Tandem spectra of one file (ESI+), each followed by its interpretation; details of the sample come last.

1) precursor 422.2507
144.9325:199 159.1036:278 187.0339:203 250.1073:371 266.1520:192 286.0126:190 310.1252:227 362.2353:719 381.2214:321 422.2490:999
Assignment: Tentative composition C21H37NNaO6+. Another ion of the same compound would help confirm this. Observed at 383 s.

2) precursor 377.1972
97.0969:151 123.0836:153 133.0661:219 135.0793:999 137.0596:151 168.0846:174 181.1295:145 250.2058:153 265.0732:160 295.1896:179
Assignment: The ion is C21H29O6+. This scan alone may not settle the call. Much of the strong signal is not assigned to this ion. Observed at 243 s.

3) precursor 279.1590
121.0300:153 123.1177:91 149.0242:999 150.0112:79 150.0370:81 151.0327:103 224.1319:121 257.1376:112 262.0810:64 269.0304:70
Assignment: Fragments: 149.0242 C8H5O3+, 123.1177 C9H15+. Ion C16H23O4+, likely [M+H]+ of C16H22O4; structure open. (p = 0.88). Observed at 387 s.
Structure candidates for C16H22O4 [M+H]+, most likely first: Dibutyl phthalate, CCCCOC(=O)c1ccccc1C(=O)OCCCC: 34% | Diisobutyl phthalate, CC(C)COC(=O)c1ccccc1C(=O)OCC(C)C: 3% | something else: 63%

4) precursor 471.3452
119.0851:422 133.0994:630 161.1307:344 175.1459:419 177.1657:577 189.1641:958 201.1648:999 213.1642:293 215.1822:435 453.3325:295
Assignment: Fragments: 201.1648 C15H21+, 189.1641 C14H21+, 119.0851 C9H11+. The ion is C30H47O4+. Observed at 335 s.

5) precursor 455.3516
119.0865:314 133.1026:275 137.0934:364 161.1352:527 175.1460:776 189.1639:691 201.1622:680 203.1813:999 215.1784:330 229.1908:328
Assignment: Fragment formulas: 215.1784 C16H23+, 189.1639 C14H21+. The ion is C30H47O3+. Much of the strong signal is not assigned to this ion. Observed at 361 s.

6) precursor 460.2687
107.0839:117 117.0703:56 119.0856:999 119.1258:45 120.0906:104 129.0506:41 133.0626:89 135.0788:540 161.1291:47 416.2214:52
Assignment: The ion is C26H38NO6+. This scan alone may not settle the call. (p = 0.95). Observed at 324 s.

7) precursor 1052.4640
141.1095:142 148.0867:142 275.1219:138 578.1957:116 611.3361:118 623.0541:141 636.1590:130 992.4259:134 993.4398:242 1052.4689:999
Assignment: Tentative composition C48H75O25+. What was isolated is the M+1 isotope of that ion. Observed at 367 s.

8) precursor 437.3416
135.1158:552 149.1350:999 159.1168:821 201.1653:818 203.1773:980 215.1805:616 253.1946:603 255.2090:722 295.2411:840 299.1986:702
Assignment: The ion is C30H45O2+. Observed at 369 s.

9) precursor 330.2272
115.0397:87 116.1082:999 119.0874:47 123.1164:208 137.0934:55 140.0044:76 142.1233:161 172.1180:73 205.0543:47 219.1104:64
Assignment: Ion C17H32NO5+, likely [M+H]+ of C17H31NO5; structure open. (p = 0.86). Observed at 169 s.

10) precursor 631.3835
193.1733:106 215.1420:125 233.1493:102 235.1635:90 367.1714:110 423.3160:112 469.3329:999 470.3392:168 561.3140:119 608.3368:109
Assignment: Neutral losses: C6H10O5 to 469.3329. No confident formula. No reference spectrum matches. Observed at 320 s.

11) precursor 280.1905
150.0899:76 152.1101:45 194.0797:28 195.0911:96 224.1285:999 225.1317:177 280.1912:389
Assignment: Neutral losses: C4H8 to 224.1285. Ion C16H26NO3+, likely [M+H]+ of C16H25NO3; structure open. This scan alone may not settle the call. (p = 0.84). Observed at 361 s.

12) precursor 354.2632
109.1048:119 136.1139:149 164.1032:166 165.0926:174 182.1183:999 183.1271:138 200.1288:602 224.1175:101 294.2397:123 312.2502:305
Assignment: The ion is C20H36NO4+. This scan alone may not settle the call. (p = 0.95). Observed at 368 s.

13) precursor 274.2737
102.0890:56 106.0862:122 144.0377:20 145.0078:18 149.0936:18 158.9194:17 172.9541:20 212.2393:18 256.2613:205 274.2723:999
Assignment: The ion is C16H36NO2+. This scan alone may not settle the call. Observed at 296 s.

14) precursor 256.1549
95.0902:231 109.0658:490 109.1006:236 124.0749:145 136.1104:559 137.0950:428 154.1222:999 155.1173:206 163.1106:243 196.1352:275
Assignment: Neutral losses: C2H4O2 to 196.1352. Main product ions: 163.1106 C11H15O+, 154.1222 C9H16NO+, 137.0950 C9H13O+, 109.0658 C7H9O+. Tentative composition C13H22NO4+. (p = 0.77). Observed at 208 s.
Structure candidates for C13H21NO4 [M+H]+, most likely first: methyl 4-acetyloxy-2-azaspiro[4.5]decane-4-carboxylate, COC(=O)C1(OC(C)=O)CNCC12CCCCC2: 11% | methyl 2-acetamido-3-(2-oxocycloheptyl)propanoate, COC(=O)C(CC1CCCCCC1=O)NC(C)=O: 4% | something else: 85%

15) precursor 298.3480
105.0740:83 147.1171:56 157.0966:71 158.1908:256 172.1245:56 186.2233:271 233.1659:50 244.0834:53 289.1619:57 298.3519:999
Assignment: Small ions: 158.1908 C10H24N+. No confident formula. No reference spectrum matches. Observed at 382 s.

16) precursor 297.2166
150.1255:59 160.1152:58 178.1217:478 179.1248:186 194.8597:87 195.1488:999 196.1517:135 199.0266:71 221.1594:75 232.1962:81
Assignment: Ranked ion formulas (unconfirmed): C16H29N2O3+, score 0.26. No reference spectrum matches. Observed at 269 s.

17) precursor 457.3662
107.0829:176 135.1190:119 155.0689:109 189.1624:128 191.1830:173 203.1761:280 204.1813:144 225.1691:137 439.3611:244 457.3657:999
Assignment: The ion is C30H49O3+. Much of the strong signal is not assigned to this ion. Observed at 381 s.

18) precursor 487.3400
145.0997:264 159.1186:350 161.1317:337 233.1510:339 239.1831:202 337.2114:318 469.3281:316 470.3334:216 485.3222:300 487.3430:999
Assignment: Neutral losses: H2O to 469.3281. Tentative composition C30H47O5+. This scan alone may not settle the call. Much of the strong signal is not assigned to this ion. Observed at 267 s.

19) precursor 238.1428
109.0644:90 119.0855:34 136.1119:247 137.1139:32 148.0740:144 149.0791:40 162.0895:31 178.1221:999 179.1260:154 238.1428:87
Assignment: Neutral losses: C2H4O2 to 178.1221. Fragments: 178.1221 C11H16NO+, 136.1119 C9H14N+, 109.0644 C7H9O+. Ion C13H20NO3+, likely [M+H]+ of C13H19NO3; structure open. (p = 0.84). Observed at 277 s.

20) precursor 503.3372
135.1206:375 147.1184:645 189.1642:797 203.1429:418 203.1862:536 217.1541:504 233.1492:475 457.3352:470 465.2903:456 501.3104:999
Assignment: Neutral losses: CH2O2 to 457.3352. No confident formula. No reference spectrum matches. Observed at 275 s.

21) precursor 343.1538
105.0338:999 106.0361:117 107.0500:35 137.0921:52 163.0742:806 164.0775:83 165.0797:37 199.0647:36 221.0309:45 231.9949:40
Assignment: Tentatively Di(propylene glycol) dibenzoate, CC(COCC(C)OC(=O)c1ccccc1)OC(=O)c1ccccc1 (C20H22O5, [M+H]+). Class: Benzene and substituted derivatives. This scan alone may not settle the call. (p = 0.57). Observed at 378 s.
Structure candidates for C20H22O5 [M+H]+, most likely first: Di(propylene glycol) dibenzoate, CC(COCC(C)OC(=O)c1ccccc1)OC(=O)c1ccccc1: 57% | 2-(2-benzoyloxypropoxy)propyl benzoate, CC(COC(=O)c1ccccc1)OCC(C)OC(=O)c1ccccc1: 13% | 3-(3-benzoyloxypropoxy)propyl benzoate, O=C(OCCCOCCCOC(=O)c1ccccc1)c1ccccc1: 10% | 2-(1-benzoyloxypropan-2-yloxy)propyl benzoate, CC(COC(=O)c1ccccc1)OC(C)COC(=O)c1ccccc1: 5% | something else: 15%

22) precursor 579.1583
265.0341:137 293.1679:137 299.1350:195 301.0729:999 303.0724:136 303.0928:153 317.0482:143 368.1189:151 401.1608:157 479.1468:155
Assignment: Tentative composition C36H30NaO2P2+. This scan alone may not settle the call. Observed at 154 s.

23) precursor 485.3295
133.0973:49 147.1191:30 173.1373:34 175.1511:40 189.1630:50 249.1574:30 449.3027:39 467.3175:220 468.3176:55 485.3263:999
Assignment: Neutral losses: H2O to 467.3175. Tentative composition C30H45O5+. This scan alone may not settle the call. Observed at 331 s.

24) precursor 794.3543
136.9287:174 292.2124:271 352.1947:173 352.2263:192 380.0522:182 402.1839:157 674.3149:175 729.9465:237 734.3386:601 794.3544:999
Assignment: Neutral losses: C2H4O2 to 734.3386. No confident formula. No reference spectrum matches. Observed at 347 s.

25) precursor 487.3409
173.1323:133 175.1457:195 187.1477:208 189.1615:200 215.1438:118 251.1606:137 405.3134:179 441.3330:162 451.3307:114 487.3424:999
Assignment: Main product ions: 405.3134 C29H41O+, 215.1438 C15H19O+, 187.1477 C14H19+, 173.1323 C13H17+. The ion is C30H47O5+. Observed at 327 s.

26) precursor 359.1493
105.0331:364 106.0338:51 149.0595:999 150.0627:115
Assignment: Peaks explained: 149.0595 C9H9O2+, 105.0331 C7H5O+. [M+H]+ of C20H22O6, probably Triethylene glycol dibenzoate, O=C(OCCOCCOCCOC(=O)c1ccccc1)c1ccccc1. (p = 0.89). Observed at 339 s.
Structure candidates for C20H22O6 [M+H]+, most likely first: Triethylene glycol dibenzoate, O=C(OCCOCCOCCOC(=O)c1ccccc1)c1ccccc1: 89% | something else: 11%

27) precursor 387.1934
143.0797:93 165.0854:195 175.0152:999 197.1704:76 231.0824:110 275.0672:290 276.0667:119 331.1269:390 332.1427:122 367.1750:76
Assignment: Tentative composition C21H27N2O5+. This scan alone may not settle the call. (p = 0.71). Observed at 322 s.
Structure candidates for C21H26N2O5 [M+H]+, most likely first: C#CCCCCC(=O)NC(=O)CC(NC(=O)CCc1ccc(C)cc1)C(=O)O: 27% | something else: 73%

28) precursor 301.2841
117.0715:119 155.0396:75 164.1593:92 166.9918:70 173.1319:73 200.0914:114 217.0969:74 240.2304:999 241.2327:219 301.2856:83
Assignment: The ion is C17H37N2O2+. This scan alone may not settle the call. Observed at 300 s.

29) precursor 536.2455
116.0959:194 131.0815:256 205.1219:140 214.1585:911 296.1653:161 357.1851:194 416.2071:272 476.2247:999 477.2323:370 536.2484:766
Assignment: Neutral losses: C2H4O2 to 476.2247. No confident formula. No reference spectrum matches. Observed at 317 s.

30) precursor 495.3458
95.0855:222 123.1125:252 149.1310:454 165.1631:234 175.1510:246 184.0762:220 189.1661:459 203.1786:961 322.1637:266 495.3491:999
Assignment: Main product ions: 203.1786 C15H23+, 165.1631 C12H21+. Tentative composition C32H47O4+. Observed at 374 s.

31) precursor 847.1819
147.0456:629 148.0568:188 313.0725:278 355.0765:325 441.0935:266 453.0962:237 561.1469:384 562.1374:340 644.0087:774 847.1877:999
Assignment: The ion is C43H36NaO17+. This scan alone may not settle the call. Observed at 318 s.

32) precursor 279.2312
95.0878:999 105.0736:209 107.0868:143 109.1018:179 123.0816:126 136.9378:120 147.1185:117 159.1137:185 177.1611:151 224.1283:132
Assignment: Tentative composition C18H31O2+. Much of the strong signal is not assigned to this ion. Observed at 365 s.

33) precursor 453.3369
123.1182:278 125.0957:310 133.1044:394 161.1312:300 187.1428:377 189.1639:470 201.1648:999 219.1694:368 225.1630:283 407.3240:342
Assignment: Fragment formulas: 201.1648 C15H21+, 189.1639 C14H21+, 125.0957 C8H13O+. The ion is C30H45O3+. Much of the strong signal is not assigned to this ion. Observed at 312 s.

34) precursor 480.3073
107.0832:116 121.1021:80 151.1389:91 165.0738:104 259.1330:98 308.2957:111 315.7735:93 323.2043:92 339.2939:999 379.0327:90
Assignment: The ion is C23H47NO7P+. Much of the strong signal is not assigned to this ion. Observed at 363 s.

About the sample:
Sample origin: Trachymyrmex septentrionalis fungus garden (with Leucoagaricus fungus)
Mass spectrometer: maXis
Study design: Fungus gardens of the ant Trachymyrmex septentrionalis were collected from colonies at several sites and extracted with dichloromethane-methanol. The study is a survey of fungus garden chemistry by LC-MS/MS, with solvent blanks and standard mixes as controls.
Run details: health: healthy; method: UPLC C18 reversed phase, maXis Q-TOF, ESI positive; extract: dichloromethane-methanol 2:1; latitude and longitude as deposited: 30.46 N, 84.38 W; material: fungus garden; setting: Florida (colony collection site)
Data set: Fungus-growing T. septentrionalis Gardens Extracts LC-MS/MS
MassIVE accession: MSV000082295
